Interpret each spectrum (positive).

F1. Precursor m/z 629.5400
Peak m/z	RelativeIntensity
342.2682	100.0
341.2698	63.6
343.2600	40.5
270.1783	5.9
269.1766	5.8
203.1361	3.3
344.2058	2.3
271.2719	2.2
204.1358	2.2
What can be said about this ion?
Ion formula probably C41H71O4+. The selected precursor is its M+2 isotope peak. Eluted at 17.0 min.

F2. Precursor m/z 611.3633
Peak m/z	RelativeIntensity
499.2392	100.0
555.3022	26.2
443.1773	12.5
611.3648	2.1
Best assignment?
Ion formula probably C40H52O3P+. Likely class: Benzene and substituted derivatives. Eluted at 16.3 min.
Structure candidates for C40H51O3P [M+H]+, most likely first: CC(C)(C)c1ccc(OP(Oc2ccc(-c3ccccc3)cc2)Oc2ccc(C(C)(C)C)cc2C(C)(C)C)c(C(C)(C)C)c1 (in silico) 10%; other 90%
Peak formulas, by exact mass: 443.1773 C28H28O3P+ (loss of C12H24); 499.2392 C32H36O3P+ (loss of C8H16); 555.3022 C36H44O3P+ (loss of C4H8); 611.3648 C40H52O3P+ precursor

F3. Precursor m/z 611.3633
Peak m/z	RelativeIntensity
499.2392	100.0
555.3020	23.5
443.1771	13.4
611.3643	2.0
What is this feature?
Ion formula probably C40H52O3P+. Likely class: Benzene and substituted derivatives. Eluted at 15.7 min.
Structure candidates for C40H51O3P [M+H]+, most likely first: CC(C)(C)c1ccc(OP(Oc2ccc(-c3ccccc3)cc2)Oc2ccc(C(C)(C)C)cc2C(C)(C)C)c(C(C)(C)C)c1 (in silico) 10%; other 90%
Peak formulas, by exact mass: 443.1771 C28H28O3P+ (loss of C12H24); 499.2392 C32H36O3P+ (loss of C8H16); 555.3020 C36H44O3P+ (loss of C4H8); 611.3643 C40H52O3P+ precursor

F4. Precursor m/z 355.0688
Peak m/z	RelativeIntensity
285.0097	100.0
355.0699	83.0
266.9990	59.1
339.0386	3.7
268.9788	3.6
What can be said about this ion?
Reads as siloxane background ion. Eluted at 15.7 min.

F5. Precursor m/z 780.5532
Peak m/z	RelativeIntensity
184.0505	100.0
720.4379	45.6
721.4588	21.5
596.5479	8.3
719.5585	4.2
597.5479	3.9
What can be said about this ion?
Ion formula probably C44H79NO8P+. This scan alone may not settle the call. Eluted at 17.1 min.

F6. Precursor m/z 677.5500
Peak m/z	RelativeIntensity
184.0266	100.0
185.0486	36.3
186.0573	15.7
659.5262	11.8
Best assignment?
Reads as inorganic or metal-containing ion. This scan alone may not settle the call. Eluted at 15.9 min.

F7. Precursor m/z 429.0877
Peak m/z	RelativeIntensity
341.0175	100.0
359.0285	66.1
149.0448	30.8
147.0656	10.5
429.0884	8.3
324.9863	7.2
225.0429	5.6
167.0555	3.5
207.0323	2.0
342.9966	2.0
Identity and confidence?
Reads as siloxane background ion. Eluted at 16.2 min.

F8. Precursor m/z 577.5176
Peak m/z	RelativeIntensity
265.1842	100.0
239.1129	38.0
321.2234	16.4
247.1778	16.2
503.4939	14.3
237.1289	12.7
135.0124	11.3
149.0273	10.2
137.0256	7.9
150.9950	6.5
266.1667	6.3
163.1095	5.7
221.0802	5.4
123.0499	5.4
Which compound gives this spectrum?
The ion is C37H69O4+. This scan alone may not settle the call. Much of the strong signal is not assigned to this ion. Eluted at 16.7 min.

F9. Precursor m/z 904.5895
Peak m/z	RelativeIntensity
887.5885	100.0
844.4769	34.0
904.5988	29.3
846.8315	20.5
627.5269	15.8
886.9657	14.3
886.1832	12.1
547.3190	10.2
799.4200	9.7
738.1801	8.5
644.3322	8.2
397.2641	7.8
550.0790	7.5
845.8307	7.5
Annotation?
Ion formula probably C47H87NO13P+. Eluted at 16.9 min.
Peak formulas, by exact mass: 887.5885 C47H86NO12P+•; 904.5988 C47H87NO13P+ precursor

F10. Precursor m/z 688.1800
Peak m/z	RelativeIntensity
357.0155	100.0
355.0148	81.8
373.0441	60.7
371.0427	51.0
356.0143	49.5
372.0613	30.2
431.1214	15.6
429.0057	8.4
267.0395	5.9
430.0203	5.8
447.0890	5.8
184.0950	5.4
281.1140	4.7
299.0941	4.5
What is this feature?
Reads as siloxane background ion. This scan alone may not settle the call. Eluted at 15.8 min.

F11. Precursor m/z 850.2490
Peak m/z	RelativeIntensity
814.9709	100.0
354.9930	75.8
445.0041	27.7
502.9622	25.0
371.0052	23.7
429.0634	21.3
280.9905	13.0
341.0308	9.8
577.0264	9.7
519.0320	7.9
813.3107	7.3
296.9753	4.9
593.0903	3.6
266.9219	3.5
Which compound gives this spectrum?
Reads as siloxane background ion. This scan alone may not settle the call. Eluted at 15.6 min.

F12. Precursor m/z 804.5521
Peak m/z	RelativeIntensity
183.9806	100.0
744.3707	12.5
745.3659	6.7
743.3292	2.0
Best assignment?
The ion is C46H79NO8P+. This scan alone may not settle the call. Eluted at 16.3 min.

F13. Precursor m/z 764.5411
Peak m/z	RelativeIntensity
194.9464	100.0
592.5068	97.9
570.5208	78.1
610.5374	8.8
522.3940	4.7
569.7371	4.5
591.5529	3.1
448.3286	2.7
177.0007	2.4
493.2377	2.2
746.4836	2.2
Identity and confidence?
Ion formula probably C40H79NO10P+. This scan alone may not settle the call. Eluted at 15.9 min.
Peak formulas, by exact mass: 592.5068 C33H71NO5P+ (loss of C7H8O5)

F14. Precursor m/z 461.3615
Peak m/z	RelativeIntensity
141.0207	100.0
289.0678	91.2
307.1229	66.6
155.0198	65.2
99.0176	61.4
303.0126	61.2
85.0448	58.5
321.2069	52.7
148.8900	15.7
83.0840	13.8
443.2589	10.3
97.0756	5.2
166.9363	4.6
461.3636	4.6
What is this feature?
Ion formula probably C29H49O4+. This scan alone may not settle the call. Much of the strong signal is not assigned to this ion. Eluted at 16.0 min.

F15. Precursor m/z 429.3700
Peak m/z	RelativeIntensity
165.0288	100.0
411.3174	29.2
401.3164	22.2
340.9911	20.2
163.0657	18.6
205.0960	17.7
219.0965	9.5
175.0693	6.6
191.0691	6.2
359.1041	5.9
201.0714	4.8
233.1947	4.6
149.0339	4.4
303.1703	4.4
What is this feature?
The ion is C29H49O2+. This scan alone may not settle the call. Much of the strong signal is not assigned to this ion. Eluted at 15.7 min.

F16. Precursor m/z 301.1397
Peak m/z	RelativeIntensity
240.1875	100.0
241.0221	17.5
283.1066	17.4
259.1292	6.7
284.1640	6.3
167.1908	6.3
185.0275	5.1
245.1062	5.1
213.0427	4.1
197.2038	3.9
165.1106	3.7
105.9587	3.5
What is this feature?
The ion is C16H22NaO4+. Another ion of the same compound would help confirm this. Eluted at 16.7 min.

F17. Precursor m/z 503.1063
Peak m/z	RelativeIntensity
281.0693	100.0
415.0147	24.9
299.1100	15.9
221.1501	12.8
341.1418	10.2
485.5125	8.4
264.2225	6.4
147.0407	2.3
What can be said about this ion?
Reads as siloxane background ion. This scan alone may not settle the call. Eluted at 17.1 min.

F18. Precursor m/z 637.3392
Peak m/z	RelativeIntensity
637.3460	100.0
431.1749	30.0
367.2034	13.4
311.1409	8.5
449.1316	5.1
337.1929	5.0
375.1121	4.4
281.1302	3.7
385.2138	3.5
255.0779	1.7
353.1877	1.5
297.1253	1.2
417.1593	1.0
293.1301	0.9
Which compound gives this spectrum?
Ranked ion formulas (unconfirmed): C34H55O7P2+ (89% of fragment height). If right, neutral C34H54O7P2, [M+H]+. Under C34H55O7P2+: main product ions: 431.1749 C20H33O6P2+, 375.1121 C16H25O6P2+, 367.2034 C20H32O4P+, 353.1877 C19H30O4P+, 337.1929 C19H30O3P+, 311.1409 C16H24O4P+, 281.1302 C15H22O3P+, 255.0779 C12H16O4P+. Eluted at 15.5 min.

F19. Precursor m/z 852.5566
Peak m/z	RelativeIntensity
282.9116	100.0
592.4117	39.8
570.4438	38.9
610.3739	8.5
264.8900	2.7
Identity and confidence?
Likely the lipid PI 34:2 (C43H79O13P, [M+NH4]+). Another ion of the same compound would help confirm this. Eluted at 15.5 min.

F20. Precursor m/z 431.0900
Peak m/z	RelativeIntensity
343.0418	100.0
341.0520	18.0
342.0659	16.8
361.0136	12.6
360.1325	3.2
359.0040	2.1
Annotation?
Reads as inorganic or metal-containing ion. This scan alone may not settle the call. Eluted at 16.2 min.

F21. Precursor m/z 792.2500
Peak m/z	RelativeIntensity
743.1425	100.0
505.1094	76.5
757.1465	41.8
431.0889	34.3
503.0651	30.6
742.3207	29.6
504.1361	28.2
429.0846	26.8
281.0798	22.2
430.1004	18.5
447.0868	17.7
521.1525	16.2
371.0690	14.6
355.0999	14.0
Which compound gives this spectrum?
Reads as siloxane background ion. This scan alone may not settle the call. Eluted at 17.0 min.

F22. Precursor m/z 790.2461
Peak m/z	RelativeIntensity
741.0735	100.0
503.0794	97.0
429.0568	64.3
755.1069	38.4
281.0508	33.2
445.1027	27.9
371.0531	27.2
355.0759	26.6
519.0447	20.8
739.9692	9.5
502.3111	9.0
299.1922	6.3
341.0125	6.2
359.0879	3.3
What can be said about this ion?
Reads as siloxane background ion. This scan alone may not settle the call. Eluted at 17.1 min.

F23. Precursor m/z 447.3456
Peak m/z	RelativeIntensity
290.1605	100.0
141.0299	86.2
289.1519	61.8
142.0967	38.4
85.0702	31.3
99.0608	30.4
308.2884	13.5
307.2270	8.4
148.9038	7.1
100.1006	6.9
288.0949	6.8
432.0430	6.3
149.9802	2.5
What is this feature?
Ion formula probably C28H47O4+. This scan alone may not settle the call. Much of the strong signal is not assigned to this ion. Eluted at 15.6 min.

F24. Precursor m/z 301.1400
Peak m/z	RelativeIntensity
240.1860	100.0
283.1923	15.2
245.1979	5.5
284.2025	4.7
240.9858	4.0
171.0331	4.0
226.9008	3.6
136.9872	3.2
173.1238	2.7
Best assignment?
The ion is C16H22NaO4+. Another ion of the same compound would help confirm this. Eluted at 16.1 min.

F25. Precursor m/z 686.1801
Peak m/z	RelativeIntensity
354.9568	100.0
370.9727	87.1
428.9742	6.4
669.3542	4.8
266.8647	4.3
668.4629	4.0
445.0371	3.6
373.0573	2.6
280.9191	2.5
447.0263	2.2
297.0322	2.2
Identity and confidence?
Reads as siloxane background ion. This scan alone may not settle the call. Eluted at 16.1 min.

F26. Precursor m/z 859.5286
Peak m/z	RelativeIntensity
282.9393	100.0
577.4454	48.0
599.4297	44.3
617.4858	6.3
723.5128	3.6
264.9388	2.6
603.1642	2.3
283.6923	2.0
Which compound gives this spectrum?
Ion formula probably C43H81NaO13P+. This scan alone may not settle the call. Much of the strong signal is not assigned to this ion. Eluted at 16.7 min.

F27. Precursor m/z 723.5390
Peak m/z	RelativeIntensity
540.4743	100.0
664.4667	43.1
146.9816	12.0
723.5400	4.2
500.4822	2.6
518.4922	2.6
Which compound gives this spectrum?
A weak lead: SM 34:2;O2, C39H77N2O6P, [M+Na]+. Eluted at 16.4 min.
Peak formulas, by exact mass: 146.9816 C2H5NaO4P+; 540.4743 C34H63NNaO2+ (loss of C5H14NO4P); 664.4667 C36H68NNaO6P+ (loss of C3H9N); 723.5400 C39H77N2NaO6P+ precursor

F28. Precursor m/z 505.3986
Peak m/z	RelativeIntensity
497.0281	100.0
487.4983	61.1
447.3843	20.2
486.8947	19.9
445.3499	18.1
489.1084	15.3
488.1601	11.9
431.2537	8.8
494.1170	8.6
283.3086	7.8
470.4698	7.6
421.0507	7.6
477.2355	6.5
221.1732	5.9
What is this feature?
Ion formula probably C30H53N2O4+. This scan alone may not settle the call. Much of the strong signal is not assigned to this ion. Eluted at 15.5 min.

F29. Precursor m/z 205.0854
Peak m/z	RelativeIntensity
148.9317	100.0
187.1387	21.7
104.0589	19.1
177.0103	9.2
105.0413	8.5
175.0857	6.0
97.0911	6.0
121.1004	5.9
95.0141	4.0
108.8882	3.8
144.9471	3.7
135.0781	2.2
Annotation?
Ion formula probably C12H13O3+. This scan alone may not settle the call. Much of the strong signal is not assigned to this ion. Eluted at 16.1 min.

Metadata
Species: Homo sapiens
Mass spectrometer: LTQ Velos ETD
Method: LC-MS/MS lipidomics, positive mode
Material: blood plasma
Clinical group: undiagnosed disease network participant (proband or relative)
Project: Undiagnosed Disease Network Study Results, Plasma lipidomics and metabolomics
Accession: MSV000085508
